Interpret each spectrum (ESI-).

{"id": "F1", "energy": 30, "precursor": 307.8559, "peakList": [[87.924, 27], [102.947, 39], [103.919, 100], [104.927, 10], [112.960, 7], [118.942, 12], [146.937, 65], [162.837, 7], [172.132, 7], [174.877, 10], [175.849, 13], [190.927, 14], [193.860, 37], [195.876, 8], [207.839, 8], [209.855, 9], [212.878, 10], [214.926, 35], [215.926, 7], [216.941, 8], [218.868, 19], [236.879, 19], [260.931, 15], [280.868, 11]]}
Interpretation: Likely inorganic or metal-containing ion. Retention time: 28.8 min.

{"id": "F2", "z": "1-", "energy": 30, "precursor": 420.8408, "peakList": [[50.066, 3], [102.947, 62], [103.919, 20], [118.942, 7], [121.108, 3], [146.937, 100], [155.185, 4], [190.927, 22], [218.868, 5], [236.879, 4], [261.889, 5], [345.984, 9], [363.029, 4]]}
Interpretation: Likely inorganic or metal-containing ion. Retention time: 28.7 min.

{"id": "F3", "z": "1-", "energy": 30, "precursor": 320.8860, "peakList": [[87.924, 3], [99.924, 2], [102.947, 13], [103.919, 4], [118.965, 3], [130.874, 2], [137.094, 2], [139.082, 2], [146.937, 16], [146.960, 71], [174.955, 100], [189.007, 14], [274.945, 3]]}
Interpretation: Likely inorganic or metal-containing ion. Retention time: 28.8 min.

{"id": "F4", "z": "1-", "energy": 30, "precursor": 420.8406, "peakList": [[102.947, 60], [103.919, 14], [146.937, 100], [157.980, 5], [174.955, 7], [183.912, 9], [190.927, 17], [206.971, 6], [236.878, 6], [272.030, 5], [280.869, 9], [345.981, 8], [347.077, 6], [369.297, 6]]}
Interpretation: Likely inorganic or metal-containing ion. Retention time: 26.6 min.

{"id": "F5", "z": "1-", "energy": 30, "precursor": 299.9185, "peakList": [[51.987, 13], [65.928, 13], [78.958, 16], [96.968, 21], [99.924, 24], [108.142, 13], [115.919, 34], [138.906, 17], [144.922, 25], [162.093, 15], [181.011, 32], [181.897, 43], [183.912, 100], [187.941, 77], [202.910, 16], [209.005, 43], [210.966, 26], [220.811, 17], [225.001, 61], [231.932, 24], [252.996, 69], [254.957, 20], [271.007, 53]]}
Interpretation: Likely inorganic or metal-containing ion. Retention time: 26.7 min.

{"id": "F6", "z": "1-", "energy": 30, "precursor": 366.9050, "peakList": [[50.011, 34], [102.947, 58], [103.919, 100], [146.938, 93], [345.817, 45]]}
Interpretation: Likely inorganic or metal-containing ion. Retention time: 26.6 min.

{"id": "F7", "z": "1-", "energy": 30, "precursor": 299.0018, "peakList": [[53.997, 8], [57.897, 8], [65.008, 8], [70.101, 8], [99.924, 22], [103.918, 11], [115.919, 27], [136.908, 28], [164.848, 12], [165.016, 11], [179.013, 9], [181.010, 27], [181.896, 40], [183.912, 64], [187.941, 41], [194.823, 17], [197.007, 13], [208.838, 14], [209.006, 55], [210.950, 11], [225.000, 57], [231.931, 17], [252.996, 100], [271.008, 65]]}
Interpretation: Losses from the precursor: CO to 271.008, CH2O2 to 252.996. Retention time: 27.6 min.

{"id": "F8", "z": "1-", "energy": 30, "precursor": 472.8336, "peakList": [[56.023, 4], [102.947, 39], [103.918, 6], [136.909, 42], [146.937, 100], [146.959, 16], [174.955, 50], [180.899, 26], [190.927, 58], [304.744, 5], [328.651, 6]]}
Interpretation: Likely inorganic or metal-containing ion. Retention time: 28.2 min.

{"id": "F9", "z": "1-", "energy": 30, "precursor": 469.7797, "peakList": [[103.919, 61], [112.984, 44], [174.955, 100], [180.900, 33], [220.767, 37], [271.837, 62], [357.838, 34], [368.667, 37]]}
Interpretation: Likely inorganic or metal-containing ion. The spectrum may be mixed. Retention time: 29.7 min.

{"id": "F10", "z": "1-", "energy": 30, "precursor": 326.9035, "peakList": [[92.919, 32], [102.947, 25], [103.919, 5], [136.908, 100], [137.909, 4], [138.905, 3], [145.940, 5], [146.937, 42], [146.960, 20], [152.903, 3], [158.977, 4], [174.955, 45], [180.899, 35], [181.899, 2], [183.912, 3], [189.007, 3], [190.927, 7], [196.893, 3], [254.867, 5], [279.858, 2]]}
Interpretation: Likely inorganic or metal-containing ion. Retention time: 28.2 min.

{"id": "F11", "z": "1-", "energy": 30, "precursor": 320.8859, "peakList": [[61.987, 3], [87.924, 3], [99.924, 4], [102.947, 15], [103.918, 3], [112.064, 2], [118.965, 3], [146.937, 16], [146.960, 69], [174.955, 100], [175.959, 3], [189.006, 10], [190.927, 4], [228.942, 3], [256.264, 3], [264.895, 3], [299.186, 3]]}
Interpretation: Likely inorganic or metal-containing ion. Retention time: 20.5 min.

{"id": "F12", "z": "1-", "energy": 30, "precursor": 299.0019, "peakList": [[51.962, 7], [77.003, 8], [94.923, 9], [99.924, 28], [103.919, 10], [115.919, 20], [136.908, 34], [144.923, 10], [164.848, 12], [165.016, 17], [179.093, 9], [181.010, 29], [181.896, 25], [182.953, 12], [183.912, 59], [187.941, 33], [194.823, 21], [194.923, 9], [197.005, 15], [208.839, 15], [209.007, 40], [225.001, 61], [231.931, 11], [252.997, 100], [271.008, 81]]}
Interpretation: Losses from the precursor: CO to 271.008, CH2O2 to 252.997, C2H2O3 to 225.001. Retention time: 23.3 min.

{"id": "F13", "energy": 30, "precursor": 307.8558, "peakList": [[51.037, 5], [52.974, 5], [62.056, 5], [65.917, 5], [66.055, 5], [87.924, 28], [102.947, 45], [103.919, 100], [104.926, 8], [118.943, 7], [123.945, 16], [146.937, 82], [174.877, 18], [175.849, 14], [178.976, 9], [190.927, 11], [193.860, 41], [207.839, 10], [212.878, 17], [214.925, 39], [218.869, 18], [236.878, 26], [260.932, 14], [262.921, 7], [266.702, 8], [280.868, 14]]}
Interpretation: Likely inorganic or metal-containing ion. Retention time: 28.2 min.

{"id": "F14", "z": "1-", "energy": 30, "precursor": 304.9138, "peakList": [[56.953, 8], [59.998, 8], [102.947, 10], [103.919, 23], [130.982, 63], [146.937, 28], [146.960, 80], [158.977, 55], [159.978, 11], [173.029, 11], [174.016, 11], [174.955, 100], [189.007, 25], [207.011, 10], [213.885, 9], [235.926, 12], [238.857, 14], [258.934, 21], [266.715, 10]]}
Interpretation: Likely inorganic or metal-containing ion. Retention time: 27.1 min.

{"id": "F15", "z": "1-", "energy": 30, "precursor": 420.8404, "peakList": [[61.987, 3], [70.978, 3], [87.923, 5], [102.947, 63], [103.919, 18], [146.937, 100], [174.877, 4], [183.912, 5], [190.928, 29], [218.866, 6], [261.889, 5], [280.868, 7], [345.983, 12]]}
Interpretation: Likely inorganic or metal-containing ion. Retention time: 30.3 min.

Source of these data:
Source given for the study: Reticulitermes speratus
Instrument: Q Exactive
Sample metadata: isolate: SQMC_MT548; sex: female; organism: Reticulitermes speratus; tissue: Secondary queen midgut content
